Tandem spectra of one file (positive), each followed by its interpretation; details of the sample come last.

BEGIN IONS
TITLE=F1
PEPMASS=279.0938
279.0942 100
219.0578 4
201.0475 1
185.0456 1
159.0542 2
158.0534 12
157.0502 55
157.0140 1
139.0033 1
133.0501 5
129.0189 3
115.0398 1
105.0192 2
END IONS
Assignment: Tentative composition C18H16OP+. Elutes at 102 s.

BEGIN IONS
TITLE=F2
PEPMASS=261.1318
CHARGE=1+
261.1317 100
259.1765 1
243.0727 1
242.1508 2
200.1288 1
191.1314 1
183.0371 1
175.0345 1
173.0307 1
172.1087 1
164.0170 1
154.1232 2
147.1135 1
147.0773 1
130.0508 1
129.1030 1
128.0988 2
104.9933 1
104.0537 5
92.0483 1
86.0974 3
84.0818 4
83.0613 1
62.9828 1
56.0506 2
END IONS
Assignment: Low-mass fragments fit 172.1087 C7H14N3O2+, 154.1232 C9H16NO+. No confident formula. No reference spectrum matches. Elutes at 90 s.

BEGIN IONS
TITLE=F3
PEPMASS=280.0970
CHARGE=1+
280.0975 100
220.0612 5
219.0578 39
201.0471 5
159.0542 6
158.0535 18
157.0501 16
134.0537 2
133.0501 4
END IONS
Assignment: Tentative composition C18H16OP+. The selected precursor is its M+1 isotope peak. Elutes at 104 s.

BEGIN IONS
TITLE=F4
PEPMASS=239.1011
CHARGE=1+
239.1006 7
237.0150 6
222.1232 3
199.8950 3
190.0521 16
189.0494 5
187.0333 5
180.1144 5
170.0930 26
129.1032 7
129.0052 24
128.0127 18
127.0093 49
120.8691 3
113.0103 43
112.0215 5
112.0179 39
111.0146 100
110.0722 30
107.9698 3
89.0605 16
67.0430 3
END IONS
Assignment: The ion is C9H16N2NaO4+. This ion alone may not settle the call. Elutes at 91 s.

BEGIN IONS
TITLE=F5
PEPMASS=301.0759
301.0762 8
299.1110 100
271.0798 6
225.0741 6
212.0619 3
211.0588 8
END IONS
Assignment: Tentative composition C18H15NaOP+. This ion alone may not settle the call. Some main peaks are unassigned, so the spectrum may be mixed. Elutes at 92 s.

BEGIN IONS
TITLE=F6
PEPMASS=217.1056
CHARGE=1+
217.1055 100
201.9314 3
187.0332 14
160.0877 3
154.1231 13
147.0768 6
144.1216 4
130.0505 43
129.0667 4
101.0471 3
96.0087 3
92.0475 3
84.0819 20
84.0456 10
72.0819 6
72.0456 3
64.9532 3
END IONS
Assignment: Low-mass fragments fit 147.0768 C5H11N2O3+. No confident formula. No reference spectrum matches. Elutes at 91 s.

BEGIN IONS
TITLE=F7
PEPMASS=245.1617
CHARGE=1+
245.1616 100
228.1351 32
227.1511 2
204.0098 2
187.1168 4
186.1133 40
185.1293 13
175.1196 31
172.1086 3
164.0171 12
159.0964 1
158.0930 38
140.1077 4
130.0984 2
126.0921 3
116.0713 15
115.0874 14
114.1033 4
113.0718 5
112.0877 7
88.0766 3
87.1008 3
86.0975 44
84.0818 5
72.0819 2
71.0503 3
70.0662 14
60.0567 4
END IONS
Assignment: [M+H]+ of C10H20N4O3; a weak lead is C4:0 N-Acyl Arginine, CCCC(=O)NC(CCCNC(=N)N)C(=O)O or something close to it. The candidate was generated in silico. Estimated probability 0.56. Elutes at 90 s.
Candidates for C10H20N4O3 [M+H]+, with the chance of each: C4:0 N-Acyl Arginine, CCCC(=O)NC(CCCNC(=N)N)C(=O)O (in silico) (0.56); something else (0.44)
Annotated peaks: 70.0662 C4H8N+; 71.0503 C4H7O+; 84.0818 C5H10N+; 86.0975 C5H12N+; 88.0766 C4H10NO+; 112.0877 C5H10N3+; 113.0718 C5H9N2O+; 114.1033 C5H12N3+; 115.0874 C5H11N2O+; 116.0713 C5H10NO2+; 126.0921 C7H12NO+; 130.0984 C5H12N3O+; 140.1077 C8H14NO+; 158.0930 C6H12N3O2+ (C4H9NO lost); 172.1086 C7H14N3O2+ (C3H7NO lost); 175.1196 C6H15N4O2+ (C4H6O lost); 185.1293 C9H17N2O2+ (CH4N2O lost); 186.1133 C9H16NO3+ (CH5N3 lost); 227.1511 C10H19N4O2+ (H2O lost); 228.1351 C10H18N3O3+ (NH3 lost); 245.1616 C10H21N4O3+ precursor

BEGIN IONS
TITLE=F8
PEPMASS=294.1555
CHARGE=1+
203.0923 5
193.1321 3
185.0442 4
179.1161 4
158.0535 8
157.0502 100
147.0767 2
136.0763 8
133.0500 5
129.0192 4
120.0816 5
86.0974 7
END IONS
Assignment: Tentatively Triethyl citrate, CCOC(=O)CC(O)(CC(=O)OCC)C(=O)OCC (C12H20O7, [M+NH4]+). Class: Carboxylic acids and derivatives. Estimated probability 0.68. Elutes at 90 s.
Candidates for C12H20O7 [M+NH4]+, with the chance of each: Triethyl citrate, CCOC(=O)CC(O)(CC(=O)OCC)C(=O)OCC (0.68); something else (0.32)
Annotated peaks: 129.0192 C5H5O4+; 203.0923 C9H15O5+ (C3H9NO2 lost)

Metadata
Species: Homo sapiens
Mass spectrometer: Q Exactive
Sample metadata: material: cultured cells
Title: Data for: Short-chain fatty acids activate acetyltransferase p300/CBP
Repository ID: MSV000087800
